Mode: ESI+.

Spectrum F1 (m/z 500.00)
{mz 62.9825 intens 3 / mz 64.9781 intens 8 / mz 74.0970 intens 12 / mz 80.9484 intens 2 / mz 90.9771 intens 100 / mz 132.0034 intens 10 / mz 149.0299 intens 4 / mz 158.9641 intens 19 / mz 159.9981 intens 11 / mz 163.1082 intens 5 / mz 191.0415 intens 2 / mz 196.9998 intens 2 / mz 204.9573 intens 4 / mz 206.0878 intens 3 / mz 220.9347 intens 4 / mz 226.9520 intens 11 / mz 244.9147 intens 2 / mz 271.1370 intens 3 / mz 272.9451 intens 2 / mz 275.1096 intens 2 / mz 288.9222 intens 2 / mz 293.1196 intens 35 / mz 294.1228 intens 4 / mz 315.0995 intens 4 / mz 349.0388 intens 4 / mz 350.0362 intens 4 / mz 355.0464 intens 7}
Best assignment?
Likely inorganic or metal-containing ion. A better scan would help confirm this. Retention 0.5 min.

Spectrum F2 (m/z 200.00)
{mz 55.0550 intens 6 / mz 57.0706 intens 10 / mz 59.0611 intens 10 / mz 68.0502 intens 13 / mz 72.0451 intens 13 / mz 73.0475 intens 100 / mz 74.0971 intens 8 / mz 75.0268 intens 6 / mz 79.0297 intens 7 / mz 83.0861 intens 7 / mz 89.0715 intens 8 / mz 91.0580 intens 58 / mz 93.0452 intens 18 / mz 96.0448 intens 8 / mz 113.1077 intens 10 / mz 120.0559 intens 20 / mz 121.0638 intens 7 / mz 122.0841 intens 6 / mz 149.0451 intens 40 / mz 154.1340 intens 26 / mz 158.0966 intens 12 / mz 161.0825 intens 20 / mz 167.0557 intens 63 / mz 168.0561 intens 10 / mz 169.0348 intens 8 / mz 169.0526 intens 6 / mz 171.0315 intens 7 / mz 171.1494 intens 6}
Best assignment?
Likely siloxane background ion. Retention 0.2 min.

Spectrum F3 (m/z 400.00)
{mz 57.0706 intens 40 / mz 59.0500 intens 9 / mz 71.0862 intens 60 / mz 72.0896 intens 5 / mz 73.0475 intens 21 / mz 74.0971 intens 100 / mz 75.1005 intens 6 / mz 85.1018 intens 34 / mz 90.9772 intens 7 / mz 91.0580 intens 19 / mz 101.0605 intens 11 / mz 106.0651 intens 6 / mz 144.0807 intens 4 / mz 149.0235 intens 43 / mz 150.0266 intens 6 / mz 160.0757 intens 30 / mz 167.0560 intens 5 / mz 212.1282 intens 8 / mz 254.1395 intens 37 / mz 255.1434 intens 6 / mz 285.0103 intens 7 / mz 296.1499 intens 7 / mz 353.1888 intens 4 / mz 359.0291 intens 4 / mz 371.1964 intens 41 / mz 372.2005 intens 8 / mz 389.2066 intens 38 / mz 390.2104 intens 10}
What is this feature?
Small ions: 106.0651 C7H8N+, 85.1018 C6H13+, 74.0971 C4H12N+, 71.0862 C5H11+. Retention 1.4 min.

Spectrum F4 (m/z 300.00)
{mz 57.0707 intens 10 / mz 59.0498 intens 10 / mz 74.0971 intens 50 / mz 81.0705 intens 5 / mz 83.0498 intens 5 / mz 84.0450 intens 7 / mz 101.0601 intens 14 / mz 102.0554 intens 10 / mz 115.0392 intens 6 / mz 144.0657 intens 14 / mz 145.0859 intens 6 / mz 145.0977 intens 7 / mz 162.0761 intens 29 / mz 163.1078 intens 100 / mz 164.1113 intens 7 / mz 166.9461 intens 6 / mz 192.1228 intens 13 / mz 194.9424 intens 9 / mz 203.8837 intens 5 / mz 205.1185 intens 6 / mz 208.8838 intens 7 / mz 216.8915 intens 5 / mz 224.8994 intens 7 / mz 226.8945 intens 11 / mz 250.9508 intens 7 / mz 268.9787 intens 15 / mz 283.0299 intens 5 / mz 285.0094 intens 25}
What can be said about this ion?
Small ions: 84.0450 C4H6NO+, 83.0498 C5H7O+, 74.0971 C4H12N+. Retention 1.3 min.

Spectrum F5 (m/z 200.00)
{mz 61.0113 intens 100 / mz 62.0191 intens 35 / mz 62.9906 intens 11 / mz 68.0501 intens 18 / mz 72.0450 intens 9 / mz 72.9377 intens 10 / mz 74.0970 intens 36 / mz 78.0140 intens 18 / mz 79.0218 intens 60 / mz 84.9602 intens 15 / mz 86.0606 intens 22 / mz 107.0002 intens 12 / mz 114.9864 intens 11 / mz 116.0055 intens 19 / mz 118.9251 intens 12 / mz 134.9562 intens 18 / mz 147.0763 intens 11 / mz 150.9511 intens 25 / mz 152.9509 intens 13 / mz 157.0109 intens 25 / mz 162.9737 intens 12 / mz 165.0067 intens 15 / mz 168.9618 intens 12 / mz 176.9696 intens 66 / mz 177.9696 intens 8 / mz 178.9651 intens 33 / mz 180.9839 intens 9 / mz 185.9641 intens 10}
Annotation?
Likely inorganic or metal-containing ion. A better scan would help confirm this. Retention 0.7 min.

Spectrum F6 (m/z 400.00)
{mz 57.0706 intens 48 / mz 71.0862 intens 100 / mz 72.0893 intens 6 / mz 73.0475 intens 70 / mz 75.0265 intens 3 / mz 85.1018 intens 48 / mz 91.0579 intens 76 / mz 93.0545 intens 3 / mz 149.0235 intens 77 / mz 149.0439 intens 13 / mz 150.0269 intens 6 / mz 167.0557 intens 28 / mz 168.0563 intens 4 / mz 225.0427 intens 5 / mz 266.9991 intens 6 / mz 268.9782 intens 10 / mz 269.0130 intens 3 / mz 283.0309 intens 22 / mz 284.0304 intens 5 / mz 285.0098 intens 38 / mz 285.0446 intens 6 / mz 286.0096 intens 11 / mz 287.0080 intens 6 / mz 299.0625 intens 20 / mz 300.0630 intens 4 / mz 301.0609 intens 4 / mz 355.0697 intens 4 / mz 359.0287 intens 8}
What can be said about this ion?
Small ions: 85.1018 C6H13+, 71.0862 C5H11+. Retention 0.2 min.

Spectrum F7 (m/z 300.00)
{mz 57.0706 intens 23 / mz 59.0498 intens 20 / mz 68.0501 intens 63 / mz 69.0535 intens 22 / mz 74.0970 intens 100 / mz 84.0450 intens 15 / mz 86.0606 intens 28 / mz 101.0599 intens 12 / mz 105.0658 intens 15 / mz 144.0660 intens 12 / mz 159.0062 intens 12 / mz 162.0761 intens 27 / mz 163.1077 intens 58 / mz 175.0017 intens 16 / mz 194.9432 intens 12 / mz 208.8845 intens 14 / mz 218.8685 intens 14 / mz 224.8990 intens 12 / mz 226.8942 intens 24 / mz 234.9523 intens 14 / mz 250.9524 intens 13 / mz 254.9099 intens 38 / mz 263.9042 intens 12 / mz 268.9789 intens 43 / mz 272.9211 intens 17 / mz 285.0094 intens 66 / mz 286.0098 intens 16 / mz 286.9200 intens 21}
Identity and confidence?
Likely inorganic or metal-containing ion. A better scan would help confirm this. Retention 0.6 min.

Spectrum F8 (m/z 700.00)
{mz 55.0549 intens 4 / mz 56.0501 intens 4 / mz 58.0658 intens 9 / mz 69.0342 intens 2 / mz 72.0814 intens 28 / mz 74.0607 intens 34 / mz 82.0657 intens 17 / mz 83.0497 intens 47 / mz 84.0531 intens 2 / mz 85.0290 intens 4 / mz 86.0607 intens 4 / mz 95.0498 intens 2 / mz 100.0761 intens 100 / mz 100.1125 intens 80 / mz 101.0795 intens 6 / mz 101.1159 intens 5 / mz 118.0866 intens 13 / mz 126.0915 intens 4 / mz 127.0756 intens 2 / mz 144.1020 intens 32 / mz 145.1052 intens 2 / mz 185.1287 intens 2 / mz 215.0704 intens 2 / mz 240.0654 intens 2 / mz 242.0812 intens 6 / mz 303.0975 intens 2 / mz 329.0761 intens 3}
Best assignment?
Small ions: 144.1020 C7H14NO2+, 118.0866 C5H12NO2+, 100.1125 C6H14N+, 100.0761 C5H10NO+, 83.0497 C5H7O+, 82.0657 C5H8N+, 74.0607 C3H8NO+, 72.0814 C4H10N+. Retention 2.0 min.

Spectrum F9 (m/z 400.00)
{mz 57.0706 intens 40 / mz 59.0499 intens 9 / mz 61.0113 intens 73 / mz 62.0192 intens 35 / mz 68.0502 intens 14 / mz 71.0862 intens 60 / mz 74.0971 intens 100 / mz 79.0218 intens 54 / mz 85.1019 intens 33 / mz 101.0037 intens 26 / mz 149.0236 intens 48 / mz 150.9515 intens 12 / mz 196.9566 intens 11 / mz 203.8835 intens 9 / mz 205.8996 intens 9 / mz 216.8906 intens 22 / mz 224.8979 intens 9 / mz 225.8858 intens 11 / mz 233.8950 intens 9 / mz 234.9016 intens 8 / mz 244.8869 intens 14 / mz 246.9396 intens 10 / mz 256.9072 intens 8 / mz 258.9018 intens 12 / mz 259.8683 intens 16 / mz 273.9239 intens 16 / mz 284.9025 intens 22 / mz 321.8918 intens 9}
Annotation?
Small ions: 85.1019 C6H13+, 74.0971 C4H12N+. Retention 0.7 min.

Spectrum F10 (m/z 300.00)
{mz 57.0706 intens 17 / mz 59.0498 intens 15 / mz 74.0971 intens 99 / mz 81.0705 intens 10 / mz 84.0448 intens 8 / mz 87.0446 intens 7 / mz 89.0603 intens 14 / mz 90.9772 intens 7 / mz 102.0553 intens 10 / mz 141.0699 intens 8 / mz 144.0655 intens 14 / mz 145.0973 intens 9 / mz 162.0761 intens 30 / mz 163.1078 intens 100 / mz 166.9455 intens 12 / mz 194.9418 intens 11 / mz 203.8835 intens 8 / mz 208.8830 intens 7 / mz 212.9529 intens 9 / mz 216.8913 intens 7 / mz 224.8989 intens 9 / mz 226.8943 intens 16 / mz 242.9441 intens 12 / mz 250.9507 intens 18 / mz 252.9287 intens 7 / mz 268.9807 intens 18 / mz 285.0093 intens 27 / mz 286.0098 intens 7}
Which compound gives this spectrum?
Small ions: 144.0655 C6H10NO3+, 89.0603 C4H9O2+, 87.0446 C4H7O2+, 84.0448 C4H6NO+, 81.0705 C6H9+, 74.0971 C4H12N+, 59.0498 C3H7O+. Retention 1.7 min.

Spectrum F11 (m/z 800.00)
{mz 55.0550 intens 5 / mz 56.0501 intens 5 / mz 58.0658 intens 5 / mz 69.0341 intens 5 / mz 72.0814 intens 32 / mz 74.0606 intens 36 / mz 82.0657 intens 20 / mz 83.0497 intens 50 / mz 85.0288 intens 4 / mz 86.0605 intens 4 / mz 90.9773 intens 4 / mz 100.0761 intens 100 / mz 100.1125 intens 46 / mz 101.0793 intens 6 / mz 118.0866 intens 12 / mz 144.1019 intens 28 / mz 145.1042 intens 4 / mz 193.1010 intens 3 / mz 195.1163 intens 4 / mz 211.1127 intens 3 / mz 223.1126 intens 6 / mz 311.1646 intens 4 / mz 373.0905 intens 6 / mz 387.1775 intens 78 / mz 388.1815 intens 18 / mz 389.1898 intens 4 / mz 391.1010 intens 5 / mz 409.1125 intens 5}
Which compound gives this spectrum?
Small ions: 144.1019 C7H14NO2+, 118.0866 C5H12NO2+, 100.1125 C6H14N+, 100.0761 C5H10NO+, 83.0497 C5H7O+, 82.0657 C5H8N+, 74.0606 C3H8NO+, 72.0814 C4H10N+, 69.0341 C4H5O+, 58.0658 C3H8N+, 56.0501 C3H6N+. Retention 2.0 min.

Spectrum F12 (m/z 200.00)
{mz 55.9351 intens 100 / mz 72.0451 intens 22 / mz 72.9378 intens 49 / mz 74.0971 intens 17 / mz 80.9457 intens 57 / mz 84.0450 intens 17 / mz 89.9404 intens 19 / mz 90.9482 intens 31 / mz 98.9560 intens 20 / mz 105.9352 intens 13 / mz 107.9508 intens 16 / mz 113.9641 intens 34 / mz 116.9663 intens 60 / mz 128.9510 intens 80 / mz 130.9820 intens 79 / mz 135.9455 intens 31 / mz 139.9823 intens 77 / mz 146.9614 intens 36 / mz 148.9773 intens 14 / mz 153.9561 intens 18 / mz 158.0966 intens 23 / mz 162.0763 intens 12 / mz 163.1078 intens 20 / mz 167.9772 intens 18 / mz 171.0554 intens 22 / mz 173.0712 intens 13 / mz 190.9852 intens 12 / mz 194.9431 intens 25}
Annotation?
Likely inorganic or metal-containing ion. Retention 1.5 min.

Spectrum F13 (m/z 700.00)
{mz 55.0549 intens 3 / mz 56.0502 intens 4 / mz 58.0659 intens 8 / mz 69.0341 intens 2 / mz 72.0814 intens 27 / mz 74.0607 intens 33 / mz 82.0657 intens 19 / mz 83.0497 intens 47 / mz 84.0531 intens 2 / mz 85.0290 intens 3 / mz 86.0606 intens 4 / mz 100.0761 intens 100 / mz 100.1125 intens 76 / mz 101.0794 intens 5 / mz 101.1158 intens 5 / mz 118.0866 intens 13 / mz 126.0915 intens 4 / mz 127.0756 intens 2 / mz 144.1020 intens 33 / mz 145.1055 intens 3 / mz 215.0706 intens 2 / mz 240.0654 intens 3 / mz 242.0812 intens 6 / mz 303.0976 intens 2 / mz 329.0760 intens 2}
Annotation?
Small ions: 144.1020 C7H14NO2+, 118.0866 C5H12NO2+, 100.1125 C6H14N+, 100.0761 C5H10NO+, 83.0497 C5H7O+, 82.0657 C5H8N+, 74.0607 C3H8NO+, 72.0814 C4H10N+. Retention 0.6 min.

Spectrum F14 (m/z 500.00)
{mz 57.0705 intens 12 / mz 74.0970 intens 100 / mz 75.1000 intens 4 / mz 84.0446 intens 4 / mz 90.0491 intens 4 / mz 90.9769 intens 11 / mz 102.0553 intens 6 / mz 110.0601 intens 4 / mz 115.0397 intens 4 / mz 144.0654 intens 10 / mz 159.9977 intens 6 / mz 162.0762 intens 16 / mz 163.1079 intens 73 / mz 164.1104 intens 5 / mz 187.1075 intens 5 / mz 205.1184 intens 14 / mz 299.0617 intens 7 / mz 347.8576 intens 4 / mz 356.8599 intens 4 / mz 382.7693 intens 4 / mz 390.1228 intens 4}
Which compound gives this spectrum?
Small ions: 163.1079 C6H15N2O3+, 162.0762 C6H12NO4+, 144.0654 C6H10NO3+, 102.0553 C4H8NO2+, 74.0970 C4H12N+. Retention 1.6 min.

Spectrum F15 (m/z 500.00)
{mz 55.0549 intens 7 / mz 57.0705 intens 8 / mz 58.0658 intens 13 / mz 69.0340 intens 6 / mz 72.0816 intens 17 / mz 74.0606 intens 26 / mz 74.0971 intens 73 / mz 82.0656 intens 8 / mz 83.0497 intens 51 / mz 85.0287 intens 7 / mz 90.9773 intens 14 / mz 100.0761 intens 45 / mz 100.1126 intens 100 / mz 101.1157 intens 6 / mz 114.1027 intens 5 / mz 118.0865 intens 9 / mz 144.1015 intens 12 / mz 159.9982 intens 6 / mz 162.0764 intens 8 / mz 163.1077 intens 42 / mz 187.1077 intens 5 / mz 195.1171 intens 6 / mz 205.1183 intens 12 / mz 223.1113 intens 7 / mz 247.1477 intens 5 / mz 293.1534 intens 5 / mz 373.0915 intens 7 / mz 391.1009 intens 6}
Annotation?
Small ions: 163.1077 C6H15N2O3+, 162.0764 C6H12NO4+, 118.0865 C5H12NO2+, 114.1027 C5H12N3+, 100.1126 C6H14N+, 100.0761 C5H10NO+, 85.0287 C4H5O2+, 83.0497 C5H7O+, 82.0656 C5H8N+, 74.0971 C4H12N+, 74.0606 C3H8NO+, 69.0340 C4H5O+, 58.0658 C3H8N+, 57.0705 C4H9+. Retention 2.0 min.

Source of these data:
MS platform: Q Exactive HF
Preparation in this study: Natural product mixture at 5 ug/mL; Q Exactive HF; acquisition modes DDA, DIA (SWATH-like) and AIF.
Material: mixture of natural product standards
Run type: standard
Method: data-independent acquisition (DIA/SWATH), Q Exactive HF
Dose: 5 ug/mL
Data set: DDA, DIA and AIF comparison of a mixture of Natural Products.
